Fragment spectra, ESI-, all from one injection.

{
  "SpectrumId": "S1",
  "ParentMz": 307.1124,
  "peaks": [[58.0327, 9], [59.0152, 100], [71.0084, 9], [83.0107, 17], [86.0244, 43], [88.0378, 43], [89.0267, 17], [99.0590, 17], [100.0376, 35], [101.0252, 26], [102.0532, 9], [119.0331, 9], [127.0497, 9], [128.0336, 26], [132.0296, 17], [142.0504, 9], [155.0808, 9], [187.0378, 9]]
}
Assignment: C11H19N2O8-; most likely C11H20N2O8 as [M-H]-. No structure assigned. Estimated probability 0.85. It comes off at 6.8 min.
Assigned peaks: m/z 187.0378 C6H7N2O5- | m/z 155.0808 C7H11N2O2- | m/z 142.0504 C6H8NO3- | m/z 132.0296 C4H6NO4- | m/z 128.0336 C5H6NO3- | m/z 127.0497 C5H7N2O2- | m/z 119.0331 C4H7O4- | m/z 101.0252 C4H5O3- | m/z 86.0244 C3H4NO2- | m/z 59.0152 C2H3O2-
Chance of each structure for C11H20N2O8 [M-H]-: 0.25 Tn Antigen, CC(=O)NC1C(OCC(N)C(=O)O)OC(CO)C(O)C1O | 0.75 none of these

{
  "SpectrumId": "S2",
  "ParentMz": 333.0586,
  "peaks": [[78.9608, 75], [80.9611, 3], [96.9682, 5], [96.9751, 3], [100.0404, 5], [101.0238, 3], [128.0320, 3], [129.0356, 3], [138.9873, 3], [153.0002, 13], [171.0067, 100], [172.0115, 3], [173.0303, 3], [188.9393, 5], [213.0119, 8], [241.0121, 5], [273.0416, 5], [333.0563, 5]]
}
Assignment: C9H18O11P-; most likely C9H19O11P as [M-H]-. No structure assigned. This scan alone may not settle the call. Estimated probability 0.87. It comes off at 6.8 min.
Assigned peaks: m/z 333.0563 precursor | m/z 241.0121 C6H10O8P- (loss of C3H8O3) | m/z 171.0067 C3H8O6P- | m/z 96.9682 H2O4P-
Chance of each structure for C9H19O11P [M-H]-: 0.11 Glycerylphosphoinositol, O=P(O)(OCC(O)CO)OC1C(O)C(O)C(O)C(O)C1O | 0.03 O=P(O)(O)OCC(O)COC1C(CO)OC(O)C(O)C1O | 0.86 none of these

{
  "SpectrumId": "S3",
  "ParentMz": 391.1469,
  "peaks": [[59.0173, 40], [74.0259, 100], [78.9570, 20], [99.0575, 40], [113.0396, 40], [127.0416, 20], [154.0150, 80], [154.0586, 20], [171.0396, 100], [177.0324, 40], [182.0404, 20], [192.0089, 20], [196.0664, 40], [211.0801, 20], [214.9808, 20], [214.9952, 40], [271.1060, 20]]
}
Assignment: Tentative composition C14H23N4O9-. Estimated probability 0.51. It comes off at 6.9 min.
Assigned peaks: m/z 182.0404 C3H8N3O6- | m/z 171.0396 C6H7N2O4- | m/z 154.0150 C6H4NO4- | m/z 127.0416 C6H7O3- | m/z 113.0396 C9H5- | m/z 99.0575 C4H7N2O- | m/z 74.0259 C2H4NO2-
Chance of each structure for C14H24N4O9 [M-H]-: 0.13 CC(=O)NC1C(NC(=O)CC(N)C(=O)NCC(=O)O)OC(CO)C(O)C1O (in silico) | 0.87 none of these

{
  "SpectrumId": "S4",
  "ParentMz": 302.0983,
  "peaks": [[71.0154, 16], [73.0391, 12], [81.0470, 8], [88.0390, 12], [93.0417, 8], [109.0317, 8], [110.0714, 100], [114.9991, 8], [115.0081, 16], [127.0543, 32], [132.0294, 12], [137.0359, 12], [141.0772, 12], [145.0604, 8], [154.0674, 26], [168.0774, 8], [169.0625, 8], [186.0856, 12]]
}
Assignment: C11H16N3O7-; most likely C11H17N3O7 as [M-H]-. No structure assigned. Likely class: Carboxylic acids and derivatives. This scan alone may not settle the call. Estimated probability 0.93. It comes off at 6.9 min.
Assigned peaks: m/z 169.0625 C7H9N2O3- | m/z 168.0774 C7H10N3O2- | m/z 145.0604 C5H9N2O3- | m/z 137.0359 C6H5N2O2- | m/z 132.0294 C4H6NO4- | m/z 127.0543 C10H7- | m/z 110.0714 C5H8N3- | m/z 88.0390 C3H6NO2- | m/z 81.0470 C4H5N2- | m/z 73.0391 C2H5N2O- | m/z 71.0154 C3H3O2-
Chance of each structure for C11H17N3O7 [M-H]-: 0.19 CC(=O)NC(CCC(N)=O)C(=O)NC(CC(=O)O)C(=O)O (in silico) | 0.81 none of these

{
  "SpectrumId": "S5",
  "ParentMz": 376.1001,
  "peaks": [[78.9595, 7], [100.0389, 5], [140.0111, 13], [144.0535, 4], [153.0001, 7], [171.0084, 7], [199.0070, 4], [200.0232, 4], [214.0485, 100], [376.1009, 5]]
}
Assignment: C11H23NO11P-; most likely C11H24NO11P as [M-H]-. No structure assigned. Estimated probability 0.83. It comes off at 6.9 min.
Assigned peaks: m/z 376.1009 precursor | m/z 214.0485 C5H13NO6P- | m/z 140.0111 C2H7NO4P- | m/z 100.0389 C4H6NO2- | m/z 78.9595 O3P-
Chance of each structure for C11H24NO11P [M-H]-: 0.12 NCCOP(=O)(O)OCC(CO)OC1OC(CO)C(O)C(O)C1O (in silico) | 0.06 NCCOP(=O)(O)OCC(O)COC1OC(CO)C(O)C(O)C1O (in silico) | 0.05 venerose, NCCOP(=O)(O)OC1C(CO)OC(OCC(O)CO)C(O)C1O | 0.77 none of these

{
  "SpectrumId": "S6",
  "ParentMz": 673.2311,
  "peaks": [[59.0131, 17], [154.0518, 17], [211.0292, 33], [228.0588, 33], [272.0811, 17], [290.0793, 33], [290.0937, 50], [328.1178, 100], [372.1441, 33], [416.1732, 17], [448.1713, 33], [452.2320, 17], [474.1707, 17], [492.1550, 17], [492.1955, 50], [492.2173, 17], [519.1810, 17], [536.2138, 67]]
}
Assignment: Tentative composition C25H41N2O19-. Estimated probability 0.60. The spectrum may be mixed. It comes off at 6.9 min.
Assigned peaks: m/z 536.2138 C19H38NO16- | m/z 519.1810 C21H31N2O13- | m/z 492.1955 C17H34NO15- | m/z 452.2320 C23H34NO8- | m/z 328.1178 C18H18NO5- | m/z 154.0518 C7H8NO3- | m/z 59.0131 C2H3O2-
Chance of each structure for C25H42N2O19 [M-H]-: 0.30 Adgggg, CC(=O)NC1C(O)CC(OC2C(O)C(CO)OC(OC3C(O)C(CO)OC(O)C3NC(C)=O)C2O)(C(=O)O)OC1C(O)C(O)CO | 0.03 3'-SLN, CC(=O)NC1C(O)OC(CO)C(OC2OC(CO)C(O)C(OC3(C(=O)O)CC(O)C(NC(C)=O)C(C(O)C(O)CO)O3)C2O)C1O | 0.67 none of these

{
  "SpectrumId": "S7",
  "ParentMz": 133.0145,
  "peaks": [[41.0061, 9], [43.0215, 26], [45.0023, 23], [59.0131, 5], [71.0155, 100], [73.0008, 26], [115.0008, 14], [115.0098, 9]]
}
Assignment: [M-H]- of C4H6O5; best candidate, uncertain: Malic acid, O=C(O)CC(O)C(=O)O. Some main peaks are unassigned, so the spectrum may be mixed. It comes off at 6.9 min.

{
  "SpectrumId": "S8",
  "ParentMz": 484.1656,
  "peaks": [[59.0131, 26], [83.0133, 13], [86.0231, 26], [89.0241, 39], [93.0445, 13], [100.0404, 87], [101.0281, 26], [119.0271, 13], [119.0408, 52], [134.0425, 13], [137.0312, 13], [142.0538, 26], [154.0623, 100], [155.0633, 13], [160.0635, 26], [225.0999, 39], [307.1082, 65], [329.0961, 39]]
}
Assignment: Precursor loses C12H20O10 to 160.0635. By mass alone: 89.0241 C3H5O3-, 86.0231 C3H4NO2-, 59.0131 C2H3O2-. It comes off at 6.9 min.

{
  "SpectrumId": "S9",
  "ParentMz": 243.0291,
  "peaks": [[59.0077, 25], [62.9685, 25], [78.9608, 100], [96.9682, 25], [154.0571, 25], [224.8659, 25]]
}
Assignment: Tentative composition C6H12O8P-. This scan alone may not settle the call. Some main peaks are unassigned, so the spectrum may be mixed. The spectrum may be mixed. It comes off at 7.0 min.

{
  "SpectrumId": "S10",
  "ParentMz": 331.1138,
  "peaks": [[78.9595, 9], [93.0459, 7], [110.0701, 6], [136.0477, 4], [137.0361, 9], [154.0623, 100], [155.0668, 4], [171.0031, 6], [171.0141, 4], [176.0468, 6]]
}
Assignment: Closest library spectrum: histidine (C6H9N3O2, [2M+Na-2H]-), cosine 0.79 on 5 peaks; too weak to name it. It comes off at 7.0 min.

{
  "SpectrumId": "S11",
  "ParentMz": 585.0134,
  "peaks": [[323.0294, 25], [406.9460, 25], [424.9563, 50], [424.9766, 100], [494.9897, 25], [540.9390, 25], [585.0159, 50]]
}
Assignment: Reads as inorganic or metal-containing ion. Estimated probability 0.65. The spectrum may be mixed. It comes off at 7.0 min.

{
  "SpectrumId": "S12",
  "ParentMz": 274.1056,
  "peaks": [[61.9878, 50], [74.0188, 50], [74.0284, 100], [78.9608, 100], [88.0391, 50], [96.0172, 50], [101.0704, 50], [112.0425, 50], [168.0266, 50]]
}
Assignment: Tentative composition C10H16N3O6-. This scan alone may not settle the call. Some main peaks are unassigned, so the spectrum may be mixed. It comes off at 7.0 min.

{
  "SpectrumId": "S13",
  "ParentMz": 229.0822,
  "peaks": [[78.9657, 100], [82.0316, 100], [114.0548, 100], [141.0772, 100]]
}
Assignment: Ion formula C9H13N2O5-; adduct and structure open. This scan alone may not settle the call. It comes off at 7.0 min.

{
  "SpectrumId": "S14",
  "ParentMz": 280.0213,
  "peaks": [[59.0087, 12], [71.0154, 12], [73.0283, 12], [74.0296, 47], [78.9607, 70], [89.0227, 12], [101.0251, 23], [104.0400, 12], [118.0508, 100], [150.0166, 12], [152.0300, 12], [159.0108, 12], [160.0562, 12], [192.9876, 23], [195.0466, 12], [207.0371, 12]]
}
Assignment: [M+Na-2H]- of C6H14NO8P; best candidate, uncertain: glycero-3-phosphoserine, NC(COP(=O)(O)OCC(O)CO)C(=O)O. Likely class: Glycerophospholipids. This ion alone may not settle the call. Estimated probability 0.57. The spectrum may be mixed. It comes off at 7.0 min.
Assigned peaks: m/z 192.9876 C3H7NaO6P- (loss of C3H5NO2) | m/z 118.0508 C4H8NO3- | m/z 101.0251 C4H5O3- | m/z 89.0227 C3H5O3- | m/z 78.9607 O3P- | m/z 73.0283 C3H5O2- | m/z 71.0154 C3H3O2-

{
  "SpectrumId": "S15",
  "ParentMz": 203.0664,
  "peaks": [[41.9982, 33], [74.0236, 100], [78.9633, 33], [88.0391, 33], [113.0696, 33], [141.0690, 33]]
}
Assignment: Ion formula C7H11N2O5-; adduct and structure open. This scan alone may not settle the call. Estimated probability 0.98. It comes off at 7.0 min.
Assigned peaks: m/z 88.0391 C3H6NO2- | m/z 74.0236 C2H4NO2- | m/z 41.9982 CNO-

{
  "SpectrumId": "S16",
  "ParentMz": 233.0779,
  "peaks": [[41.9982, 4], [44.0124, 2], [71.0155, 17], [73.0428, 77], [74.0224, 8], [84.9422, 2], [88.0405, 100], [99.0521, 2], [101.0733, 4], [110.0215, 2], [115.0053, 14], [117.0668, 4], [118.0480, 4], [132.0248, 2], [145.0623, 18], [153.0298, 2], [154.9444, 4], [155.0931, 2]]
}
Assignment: Tentatively Thr-Asp, CC(O)C(N)C(=O)NC(CC(=O)O)C(=O)O or a related isomer (C8H14N2O6, [M-H]-). Estimated probability 0.51. It comes off at 7.0 min.
Assigned peaks: m/z 145.0623 C5H9N2O3- (loss of C3H4O3) | m/z 117.0668 C4H9N2O2- | m/z 115.0053 C4H3O4- | m/z 101.0733 C4H9N2O- | m/z 88.0405 C3H6NO2- | m/z 41.9982 CNO-
Chance of each structure for C8H14N2O6 [M-H]-: 0.51 Thr-Asp, CC(O)C(N)C(=O)NC(CC(=O)O)C(=O)O | 0.49 none of these

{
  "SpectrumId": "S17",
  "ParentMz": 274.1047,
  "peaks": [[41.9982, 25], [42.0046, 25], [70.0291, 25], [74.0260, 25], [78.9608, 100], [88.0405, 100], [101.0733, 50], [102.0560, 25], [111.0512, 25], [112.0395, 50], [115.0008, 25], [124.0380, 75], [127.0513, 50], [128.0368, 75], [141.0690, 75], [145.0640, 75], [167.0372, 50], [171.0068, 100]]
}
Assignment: Tentative composition C10H16N3O6-. Estimated probability 0.59. It comes off at 7.0 min.
Assigned peaks: m/z 128.0368 C5H6NO3- | m/z 127.0513 C5H7N2O2- | m/z 112.0395 C5H6NO2- | m/z 102.0560 C4H8NO2- | m/z 101.0733 C4H9N2O- | m/z 88.0405 C3H6NO2- | m/z 74.0260 C2H4NO2- | m/z 70.0291 C3H4NO- | m/z 41.9982 CNO-
Chance of each structure for C10H17N3O6 [M-H]-: 0.05 Glu-Gly-Ala, CC(NC(=O)CNC(=O)C(N)CCC(=O)O)C(=O)O | 0.04 gamma-Glutamylglutamine, NC(=O)CCC(NC(=O)CCC(N)C(=O)O)C(=O)O | 0.03 Glu-Ala-Gly, CC(NC(=O)C(N)CCC(=O)O)C(=O)NCC(=O)O | 0.88 none of these

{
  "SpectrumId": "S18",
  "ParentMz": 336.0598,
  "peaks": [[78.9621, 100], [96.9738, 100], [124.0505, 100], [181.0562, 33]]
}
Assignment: C10H15N3O8P-; most likely C10H16N3O8P as [M-H]-. No structure assigned. Estimated probability 0.81. It comes off at 7.0 min.
Assigned peaks: m/z 124.0505 C5H6N3O-
Chance of each structure for C10H16N3O8P [M-H]-: 0.48 5-methylcytidine 5'-monophosphate, Cc1cn(C2OC(COP(=O)(O)O)C(O)C2O)c(O)nc1=N | 0.04 N(3)-methylcytidine 5'-monophosphate, Cn1c(=N)ccn(C2OC(COP(=O)(O)O)C(O)C2O)c1=O | 0.03 N(4)-methylcytidine 5'-monophosphate, CNc1ccn(C2OC(COP(=O)(O)O)C(O)C2O)c(=O)n1 | 0.45 none of these

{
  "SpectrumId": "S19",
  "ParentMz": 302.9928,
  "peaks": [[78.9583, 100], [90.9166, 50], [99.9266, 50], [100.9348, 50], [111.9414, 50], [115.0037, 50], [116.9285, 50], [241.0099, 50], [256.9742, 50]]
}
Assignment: Reads as inorganic or metal-containing ion. Estimated probability 0.65. The spectrum may be mixed. It comes off at 7.1 min.

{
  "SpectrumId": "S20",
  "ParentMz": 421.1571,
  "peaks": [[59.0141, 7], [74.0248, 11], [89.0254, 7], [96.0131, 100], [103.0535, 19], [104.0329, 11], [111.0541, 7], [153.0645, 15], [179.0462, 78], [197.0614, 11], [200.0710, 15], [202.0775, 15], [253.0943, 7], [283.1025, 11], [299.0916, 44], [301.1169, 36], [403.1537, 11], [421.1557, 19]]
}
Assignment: Tentative composition C15H25N4O10-. Estimated probability 0.53. It comes off at 7.1 min.
Assigned peaks: m/z 421.1557 precursor | m/z 200.0710 C12H10NO2- | m/z 197.0614 C13H9O2- | m/z 179.0462 C8H7N2O3- | m/z 103.0535 C8H7- | m/z 89.0254 C3H5O3- | m/z 74.0248 C2H4NO2- | m/z 59.0141 C2H3O2-

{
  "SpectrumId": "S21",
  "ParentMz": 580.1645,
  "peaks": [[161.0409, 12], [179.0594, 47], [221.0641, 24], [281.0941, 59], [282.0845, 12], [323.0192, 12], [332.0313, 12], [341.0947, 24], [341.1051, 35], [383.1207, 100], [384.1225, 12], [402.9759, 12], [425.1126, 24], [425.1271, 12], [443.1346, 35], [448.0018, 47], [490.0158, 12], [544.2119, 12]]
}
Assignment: Tentative composition C20H35ClNO16-. This scan alone may not settle the call. Estimated probability 0.80. It comes off at 7.1 min.
Assigned peaks: m/z 443.1346 C17H28ClO11- | m/z 425.1271 C16H25O13- | m/z 425.1126 C12H25O16- | m/z 383.1207 C14H23O12- | m/z 341.1051 C12H21O11- | m/z 282.0845 C9H16NO9- | m/z 281.0941 C15H18ClO3- | m/z 221.0641 C8H13O7-

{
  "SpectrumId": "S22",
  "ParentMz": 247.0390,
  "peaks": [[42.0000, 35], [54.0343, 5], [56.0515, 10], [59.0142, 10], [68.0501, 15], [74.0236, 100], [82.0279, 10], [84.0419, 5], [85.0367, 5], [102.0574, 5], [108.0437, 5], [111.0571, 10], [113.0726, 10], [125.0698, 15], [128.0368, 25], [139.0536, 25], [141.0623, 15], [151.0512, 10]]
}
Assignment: C8H11N2O5S-; most likely C8H12N2O5S as [M-H]-. No structure assigned. This scan alone may not settle the call. Estimated probability 0.88. It comes off at 7.1 min.
Assigned peaks: m/z 151.0512 C7H7N2O2- (loss of CH4O3S) | m/z 128.0368 C5H6NO3- | m/z 113.0726 C5H9N2O- | m/z 111.0571 C5H7N2O- | m/z 108.0437 C6H6NO- | m/z 102.0574 C4H8NO2- | m/z 74.0236 C2H4NO2- | m/z 68.0501 C4H6N- | m/z 59.0142 C2H3O2- | m/z 56.0515 C3H6N- | m/z 54.0343 C3H4N- | m/z 42.0000 CNO-
Chance of each structure for C8H12N2O5S [M-H]-: 0.12 O=C(O)CNC(=O)C1CSCC(C(=O)O)N1 (in silico) | 0.88 none of these

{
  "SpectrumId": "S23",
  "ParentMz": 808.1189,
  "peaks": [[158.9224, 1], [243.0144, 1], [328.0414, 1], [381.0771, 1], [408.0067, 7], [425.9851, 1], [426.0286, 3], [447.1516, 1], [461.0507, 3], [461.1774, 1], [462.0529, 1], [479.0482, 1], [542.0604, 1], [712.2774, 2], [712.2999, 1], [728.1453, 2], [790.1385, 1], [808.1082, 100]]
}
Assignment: Likely Acetyl-CoA, CC(=O)SCCNC(=O)CCNC(=O)C(O)C(C)(C)COP(=O)(O)OP(=O)(O)OCC1OC(n2cnc3c(N)ncnc32)C(O)C1OP(=O)(O)O or a close isomer (C23H38N7O17P3S, [M-H]-). Likely class: Fatty Acyls. Estimated probability 0.75. It comes off at 7.2 min.
Chance of each structure for C23H38N7O17P3S [M-H]-: 0.15 CC(=O)SCCNC(=O)CCNC(=O)C(O)C(C)(C)COP(=O)(O)OP(=O)(O)OCC1OC(n2cnc3c(N)ncnc32)C(OP(=O)(O)O)C1O | 0.09 Acetyl-CoA, CC(=O)SCCNC(=O)CCNC(=O)C(O)C(C)(C)COP(=O)(O)OP(=O)(O)OCC1OC(n2cnc3c(N)ncnc32)C(O)C1OP(=O)(O)O | 0.09 CC(C)(COP(=O)(O)OP(=O)(O)OCC1OC(n2cnc3c(N)ncnc32)C(O)C1OP(=O)(O)O)C(O)C(=O)NCCC(=O)NCCSCC=O | 0.03 CC(=O)OSCCNC(=O)CCNC(=O)C(O)C(C)(C)CP(=O)(O)OP(=O)(O)OCC1OC(n2cnc3c(N)ncnc32)C(O)C1OP(=O)(O)O | 0.64 none of these

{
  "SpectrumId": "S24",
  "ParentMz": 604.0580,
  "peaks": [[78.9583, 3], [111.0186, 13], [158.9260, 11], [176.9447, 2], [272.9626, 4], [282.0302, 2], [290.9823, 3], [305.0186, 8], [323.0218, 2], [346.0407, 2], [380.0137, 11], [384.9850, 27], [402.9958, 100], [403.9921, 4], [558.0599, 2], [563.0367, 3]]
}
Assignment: Likely CC(=O)NC1C(=O)C(O)C(CO)OC1OP(=O)(O)OP(=O)(O)OCC1OC(n2ccc(=O)[nH]c2=O)C(O)C1O (C17H25N3O17P2, [M-H]-). Estimated probability 0.75. It comes off at 7.2 min.
Assigned peaks: m/z 111.0186 C4H3N2O2- (*n1ccc(=O)[nH]c1=O)
Chance of each structure for C17H25N3O17P2 [M-H]-: 0.75 CC(=O)NC1C(=O)C(O)C(CO)OC1OP(=O)(O)OP(=O)(O)OCC1OC(n2ccc(=O)[nH]c2=O)C(O)C1O | 0.25 none of these

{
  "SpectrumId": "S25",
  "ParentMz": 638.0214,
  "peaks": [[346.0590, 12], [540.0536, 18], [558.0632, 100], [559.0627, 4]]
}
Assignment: C15H22N5O17P2S-; most likely C15H23N5O17P2S as [M-H]-. No structure assigned. Likely class: Purine nucleotides. This scan alone may not settle the call. Estimated probability 0.73. It comes off at 7.3 min.
Assigned peaks: m/z 558.0632 C15H22N5O14P2- (loss of SO3)

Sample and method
Species: Homo sapiens
Acquired on: ABI Sciex 6600 TripleTOF
Run details: genotype: circLARP2 knockout; strain: PLC/PRF/5 (PLC) hepatocellular carcinoma cell line; material: Cultured cells; chromatography: HILIC; ACQUITY UPLC BEH Amide (100 x 2.1mm,1.7um)
Dataset: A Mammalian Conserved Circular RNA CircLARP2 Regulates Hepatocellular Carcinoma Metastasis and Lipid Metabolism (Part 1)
